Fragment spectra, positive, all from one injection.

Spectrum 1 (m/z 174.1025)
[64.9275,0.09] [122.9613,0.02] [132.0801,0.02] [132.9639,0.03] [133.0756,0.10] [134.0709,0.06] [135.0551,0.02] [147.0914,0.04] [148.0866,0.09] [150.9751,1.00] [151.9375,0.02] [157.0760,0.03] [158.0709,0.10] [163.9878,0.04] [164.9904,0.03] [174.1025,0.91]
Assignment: Ion formula probably C10H12N3+. Eluted at 827 s.

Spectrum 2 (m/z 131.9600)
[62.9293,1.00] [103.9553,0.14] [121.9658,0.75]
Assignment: Likely inorganic or metal-containing ion. Eluted at 827 s.

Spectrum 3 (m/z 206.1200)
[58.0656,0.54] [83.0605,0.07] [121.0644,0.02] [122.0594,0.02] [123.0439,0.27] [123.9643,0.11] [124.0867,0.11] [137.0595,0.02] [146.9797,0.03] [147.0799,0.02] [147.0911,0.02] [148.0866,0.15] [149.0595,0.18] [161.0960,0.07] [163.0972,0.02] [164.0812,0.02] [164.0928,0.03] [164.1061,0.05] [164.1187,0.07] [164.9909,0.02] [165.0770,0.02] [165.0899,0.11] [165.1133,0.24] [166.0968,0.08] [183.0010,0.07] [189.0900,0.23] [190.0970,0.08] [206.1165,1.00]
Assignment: No formula scored well. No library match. Eluted at 828 s.

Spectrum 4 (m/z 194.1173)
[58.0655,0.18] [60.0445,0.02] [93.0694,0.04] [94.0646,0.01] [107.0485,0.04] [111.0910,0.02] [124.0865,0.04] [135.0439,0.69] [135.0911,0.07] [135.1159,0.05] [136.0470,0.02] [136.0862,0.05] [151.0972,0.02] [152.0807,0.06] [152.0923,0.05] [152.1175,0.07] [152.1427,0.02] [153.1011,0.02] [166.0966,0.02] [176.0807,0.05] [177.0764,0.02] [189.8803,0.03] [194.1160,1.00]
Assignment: Mass differences fit C3H9N to 135.0439. Ranked ion formulas (unconfirmed): C11H16NO2+ (score 0.36, explains 38%). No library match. Eluted at 828 s.

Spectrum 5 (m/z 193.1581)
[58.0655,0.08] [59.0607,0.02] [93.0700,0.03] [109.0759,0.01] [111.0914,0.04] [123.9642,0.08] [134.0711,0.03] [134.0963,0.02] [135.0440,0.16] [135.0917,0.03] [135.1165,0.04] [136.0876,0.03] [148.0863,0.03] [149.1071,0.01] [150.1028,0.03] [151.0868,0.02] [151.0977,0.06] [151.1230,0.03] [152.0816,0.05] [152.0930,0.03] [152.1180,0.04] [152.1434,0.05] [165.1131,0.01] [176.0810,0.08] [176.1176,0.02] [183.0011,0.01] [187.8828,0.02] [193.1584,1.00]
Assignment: Ion formula probably C13H21O+. This spectrum alone may not be enough to confirm it. Eluted at 829 s.

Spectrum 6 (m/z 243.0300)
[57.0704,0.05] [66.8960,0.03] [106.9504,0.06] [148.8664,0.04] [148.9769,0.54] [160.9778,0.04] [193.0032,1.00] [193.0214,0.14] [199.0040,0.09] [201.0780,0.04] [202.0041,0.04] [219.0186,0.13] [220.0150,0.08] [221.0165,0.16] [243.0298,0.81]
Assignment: Likely metal adduct ion. Eluted at 830 s.

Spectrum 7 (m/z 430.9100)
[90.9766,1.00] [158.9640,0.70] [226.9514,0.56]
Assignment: Likely inorganic or metal-containing ion. Eluted at 830 s.

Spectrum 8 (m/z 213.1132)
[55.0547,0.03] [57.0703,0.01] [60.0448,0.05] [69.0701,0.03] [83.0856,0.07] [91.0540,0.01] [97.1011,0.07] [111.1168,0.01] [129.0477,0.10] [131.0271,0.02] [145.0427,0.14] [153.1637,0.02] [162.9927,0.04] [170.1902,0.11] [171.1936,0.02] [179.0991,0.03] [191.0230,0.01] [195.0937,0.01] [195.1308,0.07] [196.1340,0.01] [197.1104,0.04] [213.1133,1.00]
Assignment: Ion formula probably C12H13N4+. Another ion of the same compound would help confirm this. Eluted at 831 s.

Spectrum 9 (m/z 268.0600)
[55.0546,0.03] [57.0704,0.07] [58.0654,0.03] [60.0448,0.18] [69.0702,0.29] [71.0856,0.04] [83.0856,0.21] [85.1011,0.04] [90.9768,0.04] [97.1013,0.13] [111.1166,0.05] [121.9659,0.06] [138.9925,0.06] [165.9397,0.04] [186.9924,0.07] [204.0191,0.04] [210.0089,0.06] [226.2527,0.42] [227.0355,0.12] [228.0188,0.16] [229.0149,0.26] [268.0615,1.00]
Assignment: Probably not a sample metabolite as such: iron adduct ion, FeC9H16N4O2+. This scan alone may not settle the call. Eluted at 831 s.

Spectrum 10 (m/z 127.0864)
[57.9352,0.24] [58.0655,0.11](C3H8N+ (loss of C3H3NO)) [59.0608,0.65](C2H7N2+ (loss of C4H4O)) [59.9306,0.05] [60.0448,0.03] [68.0498,0.11](C4H6N+ (loss of C2H5NO)) [69.0338,0.25](C4H5O+ (loss of C2H6N2)) [76.9331,0.03] [82.0653,0.04] [83.0606,0.03] [84.0445,0.05](C4H6NO+ (loss of C2H5N)) [84.0555,0.07] [85.0397,0.04] [85.0510,0.05] [85.0760,1.00](C4H9N2+ (loss of C2H2O)) [86.0348,0.04] [86.0599,0.10](C4H8NO+ (loss of C2H3N)) [86.0792,0.07] [86.0966,0.05] [99.0916,0.08](C5H11N2+ (loss of CO)) [109.0758,0.09](C6H9N2+ (loss of H2O)) [110.0602,0.06](C6H8NO+ (loss of NH3)) [116.9717,0.28] [117.9594,0.06] [118.9673,0.20] [127.0866,0.87](C6H11N2O+ (precursor))
Assignment: Ion C6H11N2O+, likely [M+H]+ of C6H10N2O; structure open. Eluted at 831 s.
Chance of each structure for C6H10N2O [M+H]+: 2,4-dimethyl-4,5-dihydro-1H-pyrimidin-6-one, CC1=NC(C)CC(=O)N1 (14%) | 2-methyl-1,4,5,6-tetrahydro-1,3-diazepin-7-one, CC1=NCCCC(=O)N1 (6%) | not listed (80%)

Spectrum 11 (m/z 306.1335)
[55.0547,0.10](C4H7+) [57.0704,0.03] [69.0702,0.09](C5H9+) [83.0857,0.35](C6H11+) [90.9766,0.21] [97.1011,0.14](C7H13+) [167.9936,1.00](C7H6NS2+ (loss of C10H18)) [168.9964,0.04] [179.0604,0.02] [263.2285,0.03] [269.7166,0.02] [306.1330,0.28](C17H24NS2+ (precursor))
Assignment: Ion formula probably C17H24NS2+. Eluted at 832 s.

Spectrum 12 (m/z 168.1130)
[59.0608,0.13](C2H7N2+ (loss of C6H7NO)) [83.0605,0.08](C4H7N2+ (loss of C4H7NO)) [84.0447,0.04](C4H6NO+ (loss of C4H8N2)) [84.0556,0.04] [86.0602,0.21](C4H8NO+ (loss of C4H6N2)) [109.0760,1.00](C6H9N2+ (loss of C2H5NO)) [110.0601,0.11](C6H8NO+ (loss of C2H6N2)) [111.0554,0.03] [117.9595,0.29] [118.9672,0.09] [123.0914,0.04] [124.0868,0.10](C6H10N3+ (loss of C2H4O)) [125.0718,0.05](C6H9N2O+ (loss of C2H5N)) [125.0820,0.27] [125.0906,0.10] [125.1065,0.03] [126.0661,0.14](C5H8N3O+ (loss of C3H6)) [126.0772,0.23] [126.0857,0.13] [126.1025,0.10](C6H12N3+ (loss of C2H2O)) [127.0865,0.15](C6H11N2O+ (loss of C2H3N)) [127.0962,0.03] [135.9699,0.09] [150.0663,0.16] [150.0768,0.03] [150.1018,0.16](C8H12N3+ (loss of H2O)) [151.0864,0.18](C8H11N2O+ (loss of NH3)) [168.1129,0.78](C8H14N3O+ (precursor))
Assignment: Ion C8H14N3O+, likely [M+H]+ of C8H13N3O; structure open. Eluted at 832 s.

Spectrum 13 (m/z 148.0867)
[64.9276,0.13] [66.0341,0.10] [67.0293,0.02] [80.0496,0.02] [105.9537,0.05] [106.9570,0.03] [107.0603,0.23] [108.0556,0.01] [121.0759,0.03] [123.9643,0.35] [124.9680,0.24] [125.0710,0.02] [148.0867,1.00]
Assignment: The ion is C8H10N3+. Eluted at 832 s.

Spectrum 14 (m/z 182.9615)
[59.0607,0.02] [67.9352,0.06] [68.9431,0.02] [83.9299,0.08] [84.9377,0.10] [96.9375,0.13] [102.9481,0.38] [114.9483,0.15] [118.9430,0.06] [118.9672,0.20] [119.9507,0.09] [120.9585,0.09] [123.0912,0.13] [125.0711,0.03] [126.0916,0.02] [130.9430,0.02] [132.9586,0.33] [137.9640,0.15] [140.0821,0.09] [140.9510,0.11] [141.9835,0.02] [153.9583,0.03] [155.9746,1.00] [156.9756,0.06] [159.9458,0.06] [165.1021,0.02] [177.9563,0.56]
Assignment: Likely inorganic or metal-containing ion. Eluted at 832 s.

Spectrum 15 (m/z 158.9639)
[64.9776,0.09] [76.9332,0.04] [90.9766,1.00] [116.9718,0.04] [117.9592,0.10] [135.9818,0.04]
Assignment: Likely inorganic or metal-containing ion. Eluted at 833 s.

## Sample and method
MS platform: Q Exactive
This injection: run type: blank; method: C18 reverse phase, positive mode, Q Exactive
Data set: ONR Primary - Stool
